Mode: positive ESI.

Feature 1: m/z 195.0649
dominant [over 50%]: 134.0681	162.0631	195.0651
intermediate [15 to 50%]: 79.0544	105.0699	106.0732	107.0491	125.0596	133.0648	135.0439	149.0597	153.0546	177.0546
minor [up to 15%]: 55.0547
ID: Losses from the precursor: H2O to 177.0546, C2H2O to 153.0546, CH2O2 to 149.0597, C2H4O2 to 135.0439. Likely formula C10H10O4 ([M+H]+, ion C10H11O4+). RT = 2.2 min.
Candidates for C10H10O4 [M+H]+, with the chance of each: 0.08 Pyrenolide A, CC1OC(=O)C=CC(=O)C=CC2OC12; 0.07 CC1OC=C2C(=O)OCC=C2C1C=O; 0.05 3,3a,5,6,7,8b-hexahydrofuro[3,2-b][1]benzofuran-2,8-dione, O=C1CC2OC3=C(C(=O)CCC3)C2O1; 0.80 something else

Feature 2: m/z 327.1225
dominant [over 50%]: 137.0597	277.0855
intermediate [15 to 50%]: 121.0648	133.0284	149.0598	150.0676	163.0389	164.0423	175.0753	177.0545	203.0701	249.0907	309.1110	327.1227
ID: Losses from the precursor: H2O to 309.1110. Fragment formulas: 277.0855 C18H13O3+, 249.0907 C17H13O2+, 203.0701 C12H11O3+, 177.0545 C10H9O3+, 175.0753 C11H11O2+, 133.0284 C8H5O2+. Likely formula C19H18O5 ([M+H]+, ion C19H19O5+). RT = 2.2 min.
Candidates for C19H18O5 [M+H]+, with the chance of each: 0.15 COc1cc(C2Cc3cc(C=CC=O)cc(OC)c3O2)ccc1O; 0.06 1,5-Bis(4-hydroxy-3-methoxyphenyl)-1,4-pentadien-3-one, COc1cc(C=CC(=O)C=Cc2ccc(O)c(OC)c2)ccc1O; 0.03 1,5-bis(2-hydroxy-3-methoxyphenyl)penta-1,4-dien-3-one, COc1cccc(C=CC(=O)C=Cc2cccc(OC)c2O)c1O; 0.76 something else

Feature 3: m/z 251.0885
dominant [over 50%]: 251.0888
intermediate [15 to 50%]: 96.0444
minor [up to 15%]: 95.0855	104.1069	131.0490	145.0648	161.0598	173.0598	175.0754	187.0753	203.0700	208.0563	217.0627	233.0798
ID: Fragments with one fitting formula: 104.1069 C5H14NO+, 95.0855 C7H11+. Tentative formulas, best first: C7H16N4O4P+ 0.11. RT = 2.2 min

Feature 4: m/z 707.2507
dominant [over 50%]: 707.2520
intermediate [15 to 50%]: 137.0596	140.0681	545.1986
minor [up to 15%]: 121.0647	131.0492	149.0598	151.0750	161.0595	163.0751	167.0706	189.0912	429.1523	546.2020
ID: Losses from the precursor: C6H10O5 to 545.1986. [M+Na]+ of C32H44O16; a weak lead is Clemastanin B, COc1cc(CC2COC(c3ccc(OC4OC(CO)C(O)C(O)C4O)c(OC)c3)C2CO)ccc1OC1OC(CO)C(O)C(O)C1O or something close to it. RT = 2.2 min

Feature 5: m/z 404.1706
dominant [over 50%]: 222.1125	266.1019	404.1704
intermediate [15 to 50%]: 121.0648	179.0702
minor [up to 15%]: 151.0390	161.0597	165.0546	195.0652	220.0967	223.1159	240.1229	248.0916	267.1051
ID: Likely formula C21H25NO7 ([M+H]+, ion C21H26NO7+). RT = 2.2 min

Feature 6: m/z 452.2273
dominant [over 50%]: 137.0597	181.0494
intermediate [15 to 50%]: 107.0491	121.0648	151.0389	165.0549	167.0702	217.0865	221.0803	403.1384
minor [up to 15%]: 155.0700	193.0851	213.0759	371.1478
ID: Fragments: 221.0803 C12H13O4+, 181.0494 C9H9O4+, 167.0702 C9H11O3+. Tentative composition C23H34NO8+. RT = 2.3 min

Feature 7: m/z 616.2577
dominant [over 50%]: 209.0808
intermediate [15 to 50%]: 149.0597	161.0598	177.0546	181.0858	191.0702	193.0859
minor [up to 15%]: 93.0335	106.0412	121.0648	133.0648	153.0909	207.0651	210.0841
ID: [M+NH4]+ of C28H38O14; a weak lead is COc1cc(C=CCO)cc(OC)c1OC(CO)C(O)c1cc(OC)c(OC2OC(CO)C(O)C(O)C2O)c(OC)c1 or something close to it. Likely class: Lignan glycosides. RT = 2.3 min.
Candidates for C28H38O14 [M+NH4]+, with the chance of each: 0.11 COc1cc(C=CCO)cc(OC)c1OC(CO)C(O)c1cc(OC)c(OC2OC(CO)C(O)C(O)C2O)c(OC)c1; 0.09 COc1cc(C(O)C(COC2OC(CO)C(O)C(O)C2O)Oc2c(OC)cc(C=CCO)cc2OC)cc(OC)c1O; 0.04 COc1cc(C(O)C(CO)Oc2c(OC)cc(C=CCOC3OC(CO)C(O)C(O)C3O)cc2OC)cc(OC)c1O; 0.03 COc1cc(C(O)C(COC2C(O)OC(CO)C(O)C2O)Oc2c(OC)cc(C=CCO)cc2OC)cc(OC)c1O; 0.73 something else

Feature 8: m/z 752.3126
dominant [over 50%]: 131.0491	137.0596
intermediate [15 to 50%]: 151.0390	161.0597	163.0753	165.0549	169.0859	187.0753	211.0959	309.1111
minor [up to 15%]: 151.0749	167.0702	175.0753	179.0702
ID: Tentative composition C36H50NO16+. RT = 2.3 min

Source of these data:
Species: Mus musculus
Acquired on: Q Exactive
Study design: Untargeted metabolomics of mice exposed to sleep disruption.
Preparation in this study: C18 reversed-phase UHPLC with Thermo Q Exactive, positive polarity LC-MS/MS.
Strain: C57BL/6N
Method: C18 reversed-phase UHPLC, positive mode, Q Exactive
Treatment: sleep disruption (group not specified)
Project: ONR MouseStudy
Keywords: Sleep disruption
